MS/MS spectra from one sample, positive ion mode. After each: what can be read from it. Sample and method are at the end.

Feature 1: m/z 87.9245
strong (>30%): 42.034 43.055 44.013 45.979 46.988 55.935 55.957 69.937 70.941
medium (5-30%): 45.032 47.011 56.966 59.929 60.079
Reads as inorganic or metal-containing ion.

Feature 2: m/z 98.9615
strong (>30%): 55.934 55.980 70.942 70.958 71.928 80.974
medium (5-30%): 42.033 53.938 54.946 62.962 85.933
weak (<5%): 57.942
Reads as inorganic or metal-containing ion.

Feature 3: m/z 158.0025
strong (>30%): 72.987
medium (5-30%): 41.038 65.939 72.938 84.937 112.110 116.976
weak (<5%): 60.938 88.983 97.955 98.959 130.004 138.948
Reads as inorganic or metal-containing ion.

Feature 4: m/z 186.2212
strong (>30%): 74.097 130.159 [C8H20N+ (C4H8 lost)] 186.221 [C12H28N+ (precursor)]
medium (5-30%): 41.038 [C3H5+ (C9H23N lost)] 57.070 [C4H9+ (C8H19N lost)] 67.053 70.941 70.958 128.142 [C8H18N+ (C4H10 lost)]
weak (<5%): 43.054 [C3H7+ (C9H21N lost)] 45.066 130.117 131.069 140.144
Tentative composition C12H28N+. The call may need more than this one scan.

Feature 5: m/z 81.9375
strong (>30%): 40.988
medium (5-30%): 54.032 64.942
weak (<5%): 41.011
Reads as inorganic or metal-containing ion.

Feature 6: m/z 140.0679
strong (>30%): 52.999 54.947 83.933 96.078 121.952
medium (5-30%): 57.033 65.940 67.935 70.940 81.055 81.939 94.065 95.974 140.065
Tentative composition C5H11NNaO2+. The call may need more than this one scan. Much of the strong signal is not assigned to this ion.

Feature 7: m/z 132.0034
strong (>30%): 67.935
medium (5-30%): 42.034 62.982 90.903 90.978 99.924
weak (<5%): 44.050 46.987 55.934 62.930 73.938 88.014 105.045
Reads as inorganic or metal-containing ion.

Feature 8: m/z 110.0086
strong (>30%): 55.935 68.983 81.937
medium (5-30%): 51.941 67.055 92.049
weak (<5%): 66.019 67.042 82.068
Reads as inorganic or metal-containing ion.

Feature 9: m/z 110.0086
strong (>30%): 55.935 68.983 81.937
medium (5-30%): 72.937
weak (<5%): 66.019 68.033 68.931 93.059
Reads as inorganic or metal-containing ion.

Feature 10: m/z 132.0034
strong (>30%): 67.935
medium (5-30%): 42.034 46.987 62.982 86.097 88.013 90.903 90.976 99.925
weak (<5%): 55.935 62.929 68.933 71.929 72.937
Reads as inorganic or metal-containing ion.

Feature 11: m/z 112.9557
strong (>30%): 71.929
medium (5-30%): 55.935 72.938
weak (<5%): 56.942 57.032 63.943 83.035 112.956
Reads as inorganic or metal-containing ion.

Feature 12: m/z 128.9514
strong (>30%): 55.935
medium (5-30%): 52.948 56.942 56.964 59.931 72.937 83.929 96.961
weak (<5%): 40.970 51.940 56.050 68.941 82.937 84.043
Reads as inorganic or metal-containing ion.

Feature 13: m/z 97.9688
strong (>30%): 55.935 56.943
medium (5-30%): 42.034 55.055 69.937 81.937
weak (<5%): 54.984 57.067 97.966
Reads as inorganic or metal-containing ion.

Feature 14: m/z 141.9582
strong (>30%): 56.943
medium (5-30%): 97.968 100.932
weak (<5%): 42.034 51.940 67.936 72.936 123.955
Reads as inorganic or metal-containing ion.

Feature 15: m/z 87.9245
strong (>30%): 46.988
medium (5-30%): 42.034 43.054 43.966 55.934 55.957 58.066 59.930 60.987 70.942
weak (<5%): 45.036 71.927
Reads as inorganic or metal-containing ion.

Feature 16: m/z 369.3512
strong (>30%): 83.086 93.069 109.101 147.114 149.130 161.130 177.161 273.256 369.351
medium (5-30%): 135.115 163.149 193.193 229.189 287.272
The ion is C27H45+.

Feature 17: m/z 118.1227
strong (>30%): 44.050 [C2H6N+ (C4H10O lost)] 58.066 [C3H8N+ (C3H8O lost)] 59.073 72.081 [C4H10N+ (C2H6O lost)] 100.112 [C6H14N+ (H2O lost)]
medium (5-30%): 45.034 [C2H5O+ (C4H11N lost)] 67.935 71.929 72.937 74.097 [C4H12N+ (C2H4O lost)] 118.122 [C6H16NO+ (precursor)]
weak (<5%): 55.055 89.939 90.904
Tentatively N,N-Diethylethanolamine, CCN(CC)CCO (C6H15NO, [M+H]+). The call may need more than this one scan.
Possible structures for C6H15NO [M+H]+ (probability): 0.55 N,N-Diethylethanolamine, CCN(CC)CCO; 0.45 something else

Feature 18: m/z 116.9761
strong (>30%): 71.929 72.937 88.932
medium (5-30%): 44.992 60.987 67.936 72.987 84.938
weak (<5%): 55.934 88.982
Reads as inorganic or metal-containing ion.

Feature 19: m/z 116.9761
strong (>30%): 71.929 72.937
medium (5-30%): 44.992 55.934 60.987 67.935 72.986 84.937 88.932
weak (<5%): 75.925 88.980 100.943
Reads as inorganic or metal-containing ion.

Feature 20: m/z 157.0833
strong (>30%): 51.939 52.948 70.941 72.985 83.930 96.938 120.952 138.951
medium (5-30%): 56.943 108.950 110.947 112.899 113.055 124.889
Reads as inorganic or metal-containing ion.

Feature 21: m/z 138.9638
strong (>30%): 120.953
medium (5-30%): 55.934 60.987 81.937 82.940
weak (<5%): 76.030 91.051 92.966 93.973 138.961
Reads as inorganic or metal-containing ion.

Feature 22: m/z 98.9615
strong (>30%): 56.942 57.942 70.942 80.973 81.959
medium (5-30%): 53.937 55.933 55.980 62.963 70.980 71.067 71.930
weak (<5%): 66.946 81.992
Reads as inorganic or metal-containing ion.

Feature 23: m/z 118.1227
strong (>30%): 44.050 [C2H6N+ (C4H10O lost)] 58.066 [C3H8N+ (C3H8O lost)] 59.073 72.081 [C4H10N+ (C2H6O lost)] 100.112 [C6H14N+ (H2O lost)]
medium (5-30%): 45.034 [C2H5O+ (C4H11N lost)] 46.065 [C2H8N+ (C4H8O lost)] 67.935 71.929 72.936 74.097 [C4H12N+ (C2H4O lost)] 118.121 [C6H16NO+ (precursor)]
weak (<5%): 73.938 91.054
[M+H]+ of C6H15NO, probably N,N-Diethylethanolamine, CCN(CC)CCO.
Possible structures for C6H15NO [M+H]+ (probability): 0.79 N,N-Diethylethanolamine, CCN(CC)CCO; 0.21 something else

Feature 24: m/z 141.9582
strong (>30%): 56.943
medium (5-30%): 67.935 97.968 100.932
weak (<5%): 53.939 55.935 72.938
Reads as inorganic or metal-containing ion.

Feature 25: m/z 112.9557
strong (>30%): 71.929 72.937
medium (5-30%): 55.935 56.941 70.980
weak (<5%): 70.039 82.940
Reads as inorganic or metal-containing ion.

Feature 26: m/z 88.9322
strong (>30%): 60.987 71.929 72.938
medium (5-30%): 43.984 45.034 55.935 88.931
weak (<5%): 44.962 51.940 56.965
Reads as inorganic or metal-containing ion.

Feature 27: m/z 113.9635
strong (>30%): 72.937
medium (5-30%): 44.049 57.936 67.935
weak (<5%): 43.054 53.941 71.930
Reads as inorganic or metal-containing ion.

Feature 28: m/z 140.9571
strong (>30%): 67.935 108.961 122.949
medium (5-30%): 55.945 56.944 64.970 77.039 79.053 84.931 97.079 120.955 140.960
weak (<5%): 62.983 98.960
Reads as inorganic or metal-containing ion.

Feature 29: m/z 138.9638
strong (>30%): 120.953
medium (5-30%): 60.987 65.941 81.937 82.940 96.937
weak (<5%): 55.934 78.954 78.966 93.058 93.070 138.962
Reads as inorganic or metal-containing ion.

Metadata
Sample origin: Homo sapiens
Instrument: 6545 Q-TOF LC/MS
Data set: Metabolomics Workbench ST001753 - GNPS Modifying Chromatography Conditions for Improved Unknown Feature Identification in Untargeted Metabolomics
Keywords: GNPS
Accession: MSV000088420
